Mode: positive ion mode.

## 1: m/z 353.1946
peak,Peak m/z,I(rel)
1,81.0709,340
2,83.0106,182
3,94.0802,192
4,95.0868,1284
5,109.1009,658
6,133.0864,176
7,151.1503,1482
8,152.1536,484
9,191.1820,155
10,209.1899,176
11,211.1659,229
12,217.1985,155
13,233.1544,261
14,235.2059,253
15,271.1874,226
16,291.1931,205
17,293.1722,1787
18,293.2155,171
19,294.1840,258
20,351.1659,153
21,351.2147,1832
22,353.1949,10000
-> Likely formula C17H30O6 ([M+Na]+, ion C17H30NaO6+). (p = 0.95). It comes off at 4.2 min.
Assigned peaks: 353.1949 precursor; 294.1840 C17H26O4+•; 293.1722 C15H26NaO4+; 291.1931 C16H28NaO3+; 233.1544 C15H21O2+; 133.0864 C6H13O3+; 109.1009 C8H13+; 95.0868 C7H11+; 83.0106 C2H4NaO2+; 81.0709 C6H9+
Candidates for C17H30O6 [M+Na]+, with the chance of each: (3,7-diacetyloxy-2,8-dimethylnonan-5-yl) acetate, CC(=O)OC(CC(OC(C)=O)C(C)C)CC(OC(C)=O)C(C)C, p=0.11; 2,2-bis(acetyloxymethyl)nonyl acetate, CCCCCCCC(COC(C)=O)(COC(C)=O)COC(C)=O, p=0.11; none of these, p=0.78

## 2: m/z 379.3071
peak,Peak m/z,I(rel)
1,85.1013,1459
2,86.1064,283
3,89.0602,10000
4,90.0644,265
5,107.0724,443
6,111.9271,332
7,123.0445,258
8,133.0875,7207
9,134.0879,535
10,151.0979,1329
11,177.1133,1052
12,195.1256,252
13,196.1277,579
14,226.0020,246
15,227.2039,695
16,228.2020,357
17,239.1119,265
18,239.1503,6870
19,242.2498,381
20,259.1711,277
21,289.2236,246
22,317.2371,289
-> Likely formula C20H42O6 ([M+H]+, ion C20H43O6+). Class: Organooxygen compounds. (p = 0.96). It comes off at 4.2 min.
Assigned peaks: 239.1503 C10H23O6+; 177.1133 C8H17O4+; 151.0979 C6H15O4+; 133.0875 C6H13O3+; 89.0602 C4H9O2+; 85.1013 C6H13+
Candidates for C20H42O6 [M+H]+, with the chance of each: 2-[2-[2-[2-(2-decoxyethoxy)ethoxy]ethoxy]ethoxy]ethanol, CCCCCCCCCCOCCOCCOCCOCCOCCO, p=0.30; CCCCCCCCC(C)OCCOCCOCCOCCOCCO, p=0.17; CCCCCCC(C)CCOCCOCCOCCOCCOCCO, p=0.04; none of these, p=0.49

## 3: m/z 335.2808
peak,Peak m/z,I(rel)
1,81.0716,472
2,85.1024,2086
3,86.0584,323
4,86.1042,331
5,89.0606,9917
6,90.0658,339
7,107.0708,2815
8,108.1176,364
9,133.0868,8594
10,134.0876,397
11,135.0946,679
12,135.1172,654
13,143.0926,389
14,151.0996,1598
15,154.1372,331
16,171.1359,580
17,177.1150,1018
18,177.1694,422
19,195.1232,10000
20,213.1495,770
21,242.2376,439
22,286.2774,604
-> [M+H]+ of C18H38O5; a weak lead is 2-[2-[2-(2-decoxyethoxy)ethoxy]ethoxy]ethanol, CCCCCCCCCCOCCOCCOCCOCCO or something close to it. Class: Organooxygen compounds. (p = 0.54). It comes off at 4.2 min.
Assigned peaks: 195.1232 C8H19O5+; 135.1172 C10H15+; 107.0708 C4H11O3+; 85.1024 C6H13+
Candidates for C18H38O5 [M+H]+, with the chance of each: 2-[2-[2-(2-decoxyethoxy)ethoxy]ethoxy]ethanol, CCCCCCCCCCOCCOCCOCCOCCO, p=0.54; 2-[2-[2-[2-(3-methylnonoxy)ethoxy]ethoxy]ethoxy]ethanol, CCCCCCC(C)CCOCCOCCOCCOCCO, p=0.06; 2-[2-[2-[2-(2-methylnonoxy)ethoxy]ethoxy]ethoxy]ethanol, CCCCCCCC(C)COCCOCCOCCOCCO, p=0.03; none of these, p=0.37

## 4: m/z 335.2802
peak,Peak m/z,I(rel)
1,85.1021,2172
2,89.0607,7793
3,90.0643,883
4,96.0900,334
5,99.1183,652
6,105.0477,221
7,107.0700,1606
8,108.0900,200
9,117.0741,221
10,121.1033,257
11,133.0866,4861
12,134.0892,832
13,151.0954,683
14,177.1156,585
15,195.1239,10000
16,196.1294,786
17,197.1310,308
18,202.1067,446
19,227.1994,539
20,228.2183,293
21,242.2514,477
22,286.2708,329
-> [M+H]+ of C18H38O5; a weak lead is 2-[2-[2-(2-decoxyethoxy)ethoxy]ethoxy]ethanol, CCCCCCCCCCOCCOCCOCCOCCO or something close to it. Class: Organooxygen compounds. (p = 0.54). It comes off at 4.2 min.
Assigned peaks: 195.1239 C8H19O5+; 107.0700 C4H11O3+; 99.1183 C7H15+; 85.1021 C6H13+
Candidates for C18H38O5 [M+H]+, with the chance of each: 2-[2-[2-(2-decoxyethoxy)ethoxy]ethoxy]ethanol, CCCCCCCCCCOCCOCCOCCOCCO, p=0.54; 2-[2-[2-[2-(3-methylnonoxy)ethoxy]ethoxy]ethoxy]ethanol, CCCCCCC(C)CCOCCOCCOCCOCCO, p=0.06; 2-[2-[2-[2-(2-methylnonoxy)ethoxy]ethoxy]ethoxy]ethanol, CCCCCCCC(C)COCCOCCOCCOCCO, p=0.03; none of these, p=0.37

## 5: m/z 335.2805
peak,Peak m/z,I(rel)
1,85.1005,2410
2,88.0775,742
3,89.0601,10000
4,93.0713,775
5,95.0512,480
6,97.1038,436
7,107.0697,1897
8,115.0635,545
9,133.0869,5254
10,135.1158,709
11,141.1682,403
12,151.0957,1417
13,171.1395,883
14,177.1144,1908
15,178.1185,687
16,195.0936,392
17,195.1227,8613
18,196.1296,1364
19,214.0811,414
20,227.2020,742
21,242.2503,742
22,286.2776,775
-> Likely formula C18H38O5 ([M+H]+, ion C18H39O5+). A better scan would help confirm this. (p = 0.89). It comes off at 4.3 min.
Assigned peaks: 195.1227 C8H19O5+; 171.1395 C10H19O2+; 93.0713 C7H9+
Candidates for C18H38O5 [M+H]+, with the chance of each: 2-[2-[2-(2-decoxyethoxy)ethoxy]ethoxy]ethanol, CCCCCCCCCCOCCOCCOCCOCCO, p=0.34; 2-[2-[2-[2-(3-methylnonoxy)ethoxy]ethoxy]ethoxy]ethanol, CCCCCCC(C)CCOCCOCCOCCOCCO, p=0.05; 2-[2-[2-[2-(2-methylnonoxy)ethoxy]ethoxy]ethoxy]ethanol, CCCCCCCC(C)COCCOCCOCCOCCO, p=0.05; 2-[2-[2-[2-(4-methylnonoxy)ethoxy]ethoxy]ethoxy]ethanol, CCCCCC(C)CCCOCCOCCOCCOCCO, p=0.05; 2-[2-[2-[2-(2-ethyloctoxy)ethoxy]ethoxy]ethoxy]ethanol, CCCCCCC(CC)COCCOCCOCCOCCO, p=0.03; none of these, p=0.48

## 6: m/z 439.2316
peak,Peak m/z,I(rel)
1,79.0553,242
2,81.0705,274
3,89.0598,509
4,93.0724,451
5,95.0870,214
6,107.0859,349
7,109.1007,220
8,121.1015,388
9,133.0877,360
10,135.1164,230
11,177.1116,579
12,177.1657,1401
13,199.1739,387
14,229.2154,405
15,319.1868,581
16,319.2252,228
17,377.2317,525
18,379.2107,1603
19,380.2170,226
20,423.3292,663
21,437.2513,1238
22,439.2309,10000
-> Likely formula C21H36O8 ([M+Na]+, ion C21H36NaO8+). It comes off at 4.3 min.

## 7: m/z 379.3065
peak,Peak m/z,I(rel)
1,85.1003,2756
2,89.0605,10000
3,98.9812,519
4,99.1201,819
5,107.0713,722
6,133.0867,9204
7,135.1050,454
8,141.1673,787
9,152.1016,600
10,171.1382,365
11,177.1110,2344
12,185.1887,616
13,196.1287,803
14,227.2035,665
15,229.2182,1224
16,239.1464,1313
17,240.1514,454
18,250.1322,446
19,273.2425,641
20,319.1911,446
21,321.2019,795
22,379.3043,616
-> Likely formula C20H42O6 ([M+H]+, ion C20H43O6+). A better scan would help confirm this. (p = 0.73). It comes off at 4.3 min.
Assigned peaks: 379.3043 precursor; 273.2425 C16H33O3+; 229.2182 C14H29O2+; 133.0867 C6H13O3+; 107.0713 C4H11O3+; 89.0605 C4H9O2+
Candidates for C20H42O6 [M+H]+, with the chance of each: 2-[2-[2-[2-(2-decoxyethoxy)ethoxy]ethoxy]ethoxy]ethanol, CCCCCCCCCCOCCOCCOCCOCCOCCO, p=0.30; CC(C)CCCCCCCOCCOCCOCCOCCOCCO, p=0.06; CCCCCCC(C)CCOCCOCCOCCOCCOCCO, p=0.03; CCCCCCCCC(C)OCCOCCOCCOCCOCCO, p=0.03; none of these, p=0.58

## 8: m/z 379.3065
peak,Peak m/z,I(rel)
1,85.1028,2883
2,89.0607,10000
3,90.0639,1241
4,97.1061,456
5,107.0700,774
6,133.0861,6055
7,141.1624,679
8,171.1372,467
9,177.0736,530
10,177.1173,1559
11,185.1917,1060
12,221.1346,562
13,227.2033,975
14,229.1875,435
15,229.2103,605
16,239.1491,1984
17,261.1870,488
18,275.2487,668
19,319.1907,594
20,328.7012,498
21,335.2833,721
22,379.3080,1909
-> Likely formula C20H42O6 ([M+H]+, ion C20H43O6+). A better scan would help confirm this. (p = 0.73). It comes off at 4.3 min.
Assigned peaks: 379.3080 precursor; 239.1491 C10H23O6+; 185.1917 C12H25O+; 133.0861 C6H13O3+; 107.0700 C4H11O3+; 89.0607 C4H9O2+
Candidates for C20H42O6 [M+H]+, with the chance of each: 2-[2-[2-[2-(2-decoxyethoxy)ethoxy]ethoxy]ethoxy]ethanol, CCCCCCCCCCOCCOCCOCCOCCOCCO, p=0.30; CC(C)CCCCCCCOCCOCCOCCOCCOCCO, p=0.06; CCCCCCC(C)CCOCCOCCOCCOCCOCCO, p=0.03; CCCCCCCCC(C)OCCOCCOCCOCCOCCO, p=0.03; none of these, p=0.58

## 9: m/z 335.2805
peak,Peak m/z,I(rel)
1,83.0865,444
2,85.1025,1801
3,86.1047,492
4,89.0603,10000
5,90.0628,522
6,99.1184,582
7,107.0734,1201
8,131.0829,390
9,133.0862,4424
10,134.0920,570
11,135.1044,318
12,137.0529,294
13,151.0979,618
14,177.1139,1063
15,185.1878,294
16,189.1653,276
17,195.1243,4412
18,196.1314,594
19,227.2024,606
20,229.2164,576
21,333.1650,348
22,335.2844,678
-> [M+H]+ of C18H38O5; a weak lead is 2-[2-[2-(2-decoxyethoxy)ethoxy]ethoxy]ethanol, CCCCCCCCCCOCCOCCOCCOCCO or something close to it. Class: Organooxygen compounds. (p = 0.54). It comes off at 4.3 min.
Assigned peaks: 335.2844 precursor; 229.2164 C14H29O2+; 195.1243 C8H19O5+; 151.0979 C6H15O4+; 85.1025 C6H13+; 83.0865 C6H11+
Candidates for C18H38O5 [M+H]+, with the chance of each: 2-[2-[2-(2-decoxyethoxy)ethoxy]ethoxy]ethanol, CCCCCCCCCCOCCOCCOCCOCCO, p=0.54; 2-[2-[2-[2-(3-methylnonoxy)ethoxy]ethoxy]ethoxy]ethanol, CCCCCCC(C)CCOCCOCCOCCOCCO, p=0.06; 2-[2-[2-[2-(2-methylnonoxy)ethoxy]ethoxy]ethoxy]ethanol, CCCCCCCC(C)COCCOCCOCCOCCO, p=0.03; none of these, p=0.37

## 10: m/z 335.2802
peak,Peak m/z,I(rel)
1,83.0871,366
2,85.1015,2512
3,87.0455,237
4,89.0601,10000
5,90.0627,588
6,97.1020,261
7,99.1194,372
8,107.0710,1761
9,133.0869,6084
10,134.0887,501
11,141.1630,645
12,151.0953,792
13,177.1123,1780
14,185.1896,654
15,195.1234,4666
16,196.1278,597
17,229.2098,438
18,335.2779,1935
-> [M+H]+ of C18H38O5; a weak lead is 2-[2-[2-(2-decoxyethoxy)ethoxy]ethoxy]ethanol, CCCCCCCCCCOCCOCCOCCOCCO or something close to it. Class: Organooxygen compounds. (p = 0.55). It comes off at 4.3 min.
Assigned peaks: 335.2779 precursor; 195.1234 C8H19O5+; 107.0710 C4H11O3+; 85.1015 C6H13+
Candidates for C18H38O5 [M+H]+, with the chance of each: 2-[2-[2-(2-decoxyethoxy)ethoxy]ethoxy]ethanol, CCCCCCCCCCOCCOCCOCCOCCO, p=0.55; 2-[2-[2-[2-(3-methylnonoxy)ethoxy]ethoxy]ethoxy]ethanol, CCCCCCC(C)CCOCCOCCOCCOCCO, p=0.06; 2-[2-[2-[2-(2-methylnonoxy)ethoxy]ethoxy]ethoxy]ethanol, CCCCCCCC(C)COCCOCCOCCOCCO, p=0.03; none of these, p=0.36

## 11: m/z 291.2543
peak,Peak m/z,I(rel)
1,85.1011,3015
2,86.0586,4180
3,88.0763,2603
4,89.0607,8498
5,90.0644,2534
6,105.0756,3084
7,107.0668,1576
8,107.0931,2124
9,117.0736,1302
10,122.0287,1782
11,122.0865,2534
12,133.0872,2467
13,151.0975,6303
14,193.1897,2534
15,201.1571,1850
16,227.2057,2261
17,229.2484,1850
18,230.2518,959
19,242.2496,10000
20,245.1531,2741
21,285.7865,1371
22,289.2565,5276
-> Composition C16H35O4+; not identified further. A better scan would help confirm this. It comes off at 4.3 min.

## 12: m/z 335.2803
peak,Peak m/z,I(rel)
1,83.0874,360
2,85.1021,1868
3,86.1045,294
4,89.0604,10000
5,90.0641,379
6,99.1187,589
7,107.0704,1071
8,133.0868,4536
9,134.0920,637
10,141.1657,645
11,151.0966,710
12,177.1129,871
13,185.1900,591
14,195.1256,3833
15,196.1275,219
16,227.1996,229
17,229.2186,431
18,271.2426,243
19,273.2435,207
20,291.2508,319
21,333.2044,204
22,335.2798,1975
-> [M+H]+ of C18H38O5; a weak lead is 2-[2-[2-(2-decoxyethoxy)ethoxy]ethoxy]ethanol, CCCCCCCCCCOCCOCCOCCOCCO or something close to it. Class: Organooxygen compounds. (p = 0.55). It comes off at 4.3 min.
Assigned peaks: 335.2798 precursor; 229.2186 C14H29O2+; 185.1900 C12H25O+; 151.0966 C6H15O4+; 107.0704 C4H11O3+; 85.1021 C6H13+
Candidates for C18H38O5 [M+H]+, with the chance of each: 2-[2-[2-(2-decoxyethoxy)ethoxy]ethoxy]ethanol, CCCCCCCCCCOCCOCCOCCOCCO, p=0.55; 2-[2-[2-[2-(3-methylnonoxy)ethoxy]ethoxy]ethoxy]ethanol, CCCCCCC(C)CCOCCOCCOCCOCCO, p=0.06; 2-[2-[2-[2-(2-methylnonoxy)ethoxy]ethoxy]ethoxy]ethanol, CCCCCCCC(C)COCCOCCOCCOCCO, p=0.03; none of these, p=0.36

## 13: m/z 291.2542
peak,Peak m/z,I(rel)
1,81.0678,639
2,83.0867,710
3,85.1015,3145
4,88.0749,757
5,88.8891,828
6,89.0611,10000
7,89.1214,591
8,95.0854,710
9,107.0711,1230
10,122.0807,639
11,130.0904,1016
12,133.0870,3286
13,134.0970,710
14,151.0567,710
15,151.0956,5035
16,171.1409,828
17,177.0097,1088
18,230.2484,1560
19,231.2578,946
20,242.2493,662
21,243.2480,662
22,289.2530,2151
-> Likely formula C16H34O4 ([M+H]+, ion C16H35O4+). A better scan would help confirm this. (p = 0.87). It comes off at 4.3 min.
Assigned peaks: 107.0711 C4H11O3+; 95.0854 C7H11+; 85.1015 C6H13+; 83.0867 C6H11+
Candidates for C16H34O4 [M+H]+, with the chance of each: 2-[2-(2-decoxyethoxy)ethoxy]ethanol, CCCCCCCCCCOCCOCCOCCO, p=0.26; 2-[2-[2-(3-methylnonoxy)ethoxy]ethoxy]ethanol, CCCCCCC(C)CCOCCOCCOCCO, p=0.03; none of these, p=0.71

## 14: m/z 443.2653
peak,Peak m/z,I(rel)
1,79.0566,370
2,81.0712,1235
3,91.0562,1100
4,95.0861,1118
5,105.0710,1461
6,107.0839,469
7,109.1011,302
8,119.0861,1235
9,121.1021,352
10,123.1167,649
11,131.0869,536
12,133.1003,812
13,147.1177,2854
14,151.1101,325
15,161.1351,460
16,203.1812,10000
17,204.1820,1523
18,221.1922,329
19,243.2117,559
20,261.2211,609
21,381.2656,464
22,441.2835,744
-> Ion formula probably C23H39O8+. (p = 0.56). It comes off at 4.3 min.
Assigned peaks: 381.2656 C22H37O5+; 261.2211 C18H29O+; 243.2117 C18H27+; 203.1812 C15H23+; 147.1177 C11H15+; 131.0869 C10H11+; 123.1167 C9H15+; 119.0861 C9H11+; 105.0710 C8H9+; 95.0861 C7H11+; 81.0712 C6H9+
Candidates for C23H38O8 [M+H]+, with the chance of each: Cochliobolin E, CC(=O)OCC1C2C(COC3OC(CO)C(O)C(O)C3O)=C(C)C1(C)CCC2C(C)C, p=0.11; none of these, p=0.89

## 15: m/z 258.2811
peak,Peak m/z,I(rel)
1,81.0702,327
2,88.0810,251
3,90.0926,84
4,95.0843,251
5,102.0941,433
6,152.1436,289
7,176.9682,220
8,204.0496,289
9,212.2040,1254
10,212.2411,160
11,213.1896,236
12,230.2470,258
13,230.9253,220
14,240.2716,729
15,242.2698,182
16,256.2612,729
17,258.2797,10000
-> Precursor loses H2O to 240.2716, C2H6O to 212.2411. By mass alone: 90.0926 C4H12NO+. It comes off at 4.4 min.

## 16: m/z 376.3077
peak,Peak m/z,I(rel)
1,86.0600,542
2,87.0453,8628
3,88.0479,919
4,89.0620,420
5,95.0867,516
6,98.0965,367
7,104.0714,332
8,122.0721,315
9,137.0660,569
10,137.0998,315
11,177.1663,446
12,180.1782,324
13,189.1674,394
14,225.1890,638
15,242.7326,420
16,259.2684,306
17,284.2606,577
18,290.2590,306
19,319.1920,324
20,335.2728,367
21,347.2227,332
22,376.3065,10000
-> By mass alone: 95.0867 C7H11+, 87.0453 C4H7O2+, 86.0600 C4H8NO+. Tentative formulas, best first: C20H42NO5+ (score 0.10, explains 41%). It comes off at 4.4 min.

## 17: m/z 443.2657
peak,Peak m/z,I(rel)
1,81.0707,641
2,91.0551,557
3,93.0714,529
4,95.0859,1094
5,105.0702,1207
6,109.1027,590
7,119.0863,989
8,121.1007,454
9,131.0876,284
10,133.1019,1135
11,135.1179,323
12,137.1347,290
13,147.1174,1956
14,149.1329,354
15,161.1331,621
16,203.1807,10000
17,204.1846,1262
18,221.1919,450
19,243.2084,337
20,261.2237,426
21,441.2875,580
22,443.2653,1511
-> Ion formula probably C23H39O8+. (p = 0.56). It comes off at 4.4 min.
Assigned peaks: 443.2653 precursor; 261.2237 C18H29O+; 221.1919 C15H25O+; 203.1807 C15H23+; 161.1331 C12H17+; 147.1174 C11H15+; 133.1019 C10H13+; 119.0863 C9H11+; 109.1027 C8H13+; 105.0702 C8H9+; 95.0859 C7H11+; 91.0551 C7H7+; 81.0707 C6H9+
Candidates for C23H38O8 [M+H]+, with the chance of each: Cochliobolin E, CC(=O)OCC1C2C(COC3OC(CO)C(O)C(O)C3O)=C(C)C1(C)CCC2C(C)C, p=0.12; none of these, p=0.88

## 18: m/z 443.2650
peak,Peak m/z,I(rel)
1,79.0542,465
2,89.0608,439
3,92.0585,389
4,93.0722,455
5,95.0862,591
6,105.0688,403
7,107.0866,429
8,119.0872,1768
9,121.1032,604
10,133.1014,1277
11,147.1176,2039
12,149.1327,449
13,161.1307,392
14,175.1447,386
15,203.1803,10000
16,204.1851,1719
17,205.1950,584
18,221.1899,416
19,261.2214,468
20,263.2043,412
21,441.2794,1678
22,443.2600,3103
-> Ion formula probably C23H39O8+. (p = 0.56). It comes off at 4.4 min.
Assigned peaks: 261.2214 C18H29O+; 221.1899 C15H25O+; 205.1950 C15H25+; 203.1803 C15H23+; 149.1327 C11H17+; 147.1176 C11H15+; 133.1014 C10H13+; 119.0872 C9H11+; 107.0866 C8H11+; 95.0862 C7H11+; 89.0608 C4H9O2+; 79.0542 C6H7+
Candidates for C23H38O8 [M+H]+, with the chance of each: Cochliobolin E, CC(=O)OCC1C2C(COC3OC(CO)C(O)C(O)C3O)=C(C)C1(C)CCC2C(C)C, p=0.12; none of these, p=0.88

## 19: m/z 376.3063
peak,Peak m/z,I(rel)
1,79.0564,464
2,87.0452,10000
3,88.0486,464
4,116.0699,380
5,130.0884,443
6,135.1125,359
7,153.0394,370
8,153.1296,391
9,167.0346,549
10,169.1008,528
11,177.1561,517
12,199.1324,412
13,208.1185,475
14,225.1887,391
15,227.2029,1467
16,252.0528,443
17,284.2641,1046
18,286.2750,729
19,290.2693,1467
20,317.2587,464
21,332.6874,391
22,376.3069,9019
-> Tentative formulas, best first: C20H42NO5+ (score 0.61, explains 49%). Under C20H42NO5+: main product ions: 290.2693 C16H36NO3+, 286.2750 C17H36NO2+, 227.2029 C14H27O2+, 208.1185 C8H18NO5+, 87.0452 C4H7O2+. It comes off at 4.4 min.

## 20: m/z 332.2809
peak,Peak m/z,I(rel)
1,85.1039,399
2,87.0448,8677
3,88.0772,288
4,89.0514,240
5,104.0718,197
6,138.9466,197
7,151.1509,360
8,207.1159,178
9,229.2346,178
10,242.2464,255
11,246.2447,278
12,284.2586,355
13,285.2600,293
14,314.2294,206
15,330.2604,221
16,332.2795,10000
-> Composition C18H38NO4+; not identified further. A better scan would help confirm this. (p = 0.93). It comes off at 4.4 min.
Assigned peaks: 332.2795 precursor; 284.2586 C17H34NO2+; 87.0448 C4H7O2+

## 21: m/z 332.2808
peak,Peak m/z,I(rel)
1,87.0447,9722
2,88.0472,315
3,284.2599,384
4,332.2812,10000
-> Ion formula probably C18H38NO4+. (p = 0.65). It comes off at 4.4 min.
Assigned peaks: 332.2812 precursor; 87.0447 C4H7O2+

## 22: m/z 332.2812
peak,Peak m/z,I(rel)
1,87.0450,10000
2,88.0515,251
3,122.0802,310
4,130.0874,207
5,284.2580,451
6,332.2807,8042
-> Ion formula probably C18H38NO4+. (p = 0.65). It comes off at 4.4 min.
Assigned peaks: 332.2807 precursor; 87.0450 C4H7O2+

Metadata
Sample origin: Homo sapiens
Instrument: maXis
Preparation in this study: Fecal swab heads extracted with 90% ethanol-water, sonicated, dried and resuspended; reverse-phase C18 UHPLC on Bruker Impact HD qTOF, positive ESI, data-dependent MS/MS.
Sample: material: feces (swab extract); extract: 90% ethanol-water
Project: AMG Veg 500 09222016
